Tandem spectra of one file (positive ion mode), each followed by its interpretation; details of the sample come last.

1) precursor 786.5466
81.0339/9 C5H5O+; 87.0451/7 C4H7O2+; 99.0816/9 C6H11O+; 108.0874/14; 115.0761/11 C6H11O2+; 117.0915/39 C6H13O2+
157.1043/19; 157.1213/14 C9H17O2+; 175.1335/34 C9H19O3+; 184.0741/9; 186.1256/22 C11H17NNa+; 215.1459/9
215.1652/8 C12H23O3+; 233.1748/17 C12H25O4+; 313.1995/12; 331.2092/16; 337.1066/11; 371.2426/9
387.2370/11; 389.2520/36; 390.2624/12; 445.2342/9; 447.2994/51; 503.3274/9
505.3401/45; 506.3403/9; 561.3611/10; 563.3791/38; 564.3822/10; 619.4000/8
621.4205/29 C34H63NaO6P+; 622.4225/8; 679.4588/23; 737.5104/18; 783.5988/8; 786.5466/1000 C44H78NNaO7P+ (precursor)
Interpretation: Probably PC O-36:6, C44H78NO7P, as [M+Na]+. This ion alone may not settle the call. Estimated probability 0.72. Eluted at 9.6 min.

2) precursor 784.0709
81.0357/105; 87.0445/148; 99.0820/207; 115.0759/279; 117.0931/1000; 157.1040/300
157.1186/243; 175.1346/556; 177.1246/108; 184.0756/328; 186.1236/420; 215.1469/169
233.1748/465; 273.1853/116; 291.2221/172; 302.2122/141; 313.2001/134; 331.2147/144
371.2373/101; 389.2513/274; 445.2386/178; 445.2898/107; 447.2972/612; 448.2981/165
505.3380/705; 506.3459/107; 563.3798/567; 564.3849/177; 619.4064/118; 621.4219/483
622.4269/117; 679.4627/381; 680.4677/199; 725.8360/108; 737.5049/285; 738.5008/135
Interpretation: Low-mass fragments fit 99.0820 C6H11O+, 87.0445 C4H7O2+. Formula: undetermined. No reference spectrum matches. Eluted at 9.6 min.

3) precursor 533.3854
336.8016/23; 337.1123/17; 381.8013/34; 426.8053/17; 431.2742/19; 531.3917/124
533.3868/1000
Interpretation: Ion formula probably C30H54NaO6+. This ion alone may not settle the call. Eluted at 9.5 min.

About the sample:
Species: Homo sapiens
Instrument: maXis
Preparation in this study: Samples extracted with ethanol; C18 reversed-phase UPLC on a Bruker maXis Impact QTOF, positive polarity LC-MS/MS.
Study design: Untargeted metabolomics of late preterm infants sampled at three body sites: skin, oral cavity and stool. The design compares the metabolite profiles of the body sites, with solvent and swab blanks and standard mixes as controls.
Method: C18 RP-UPLC maXis Impact positive mode
Clinical group: healthy late preterm infant
Material: oral cavity swab
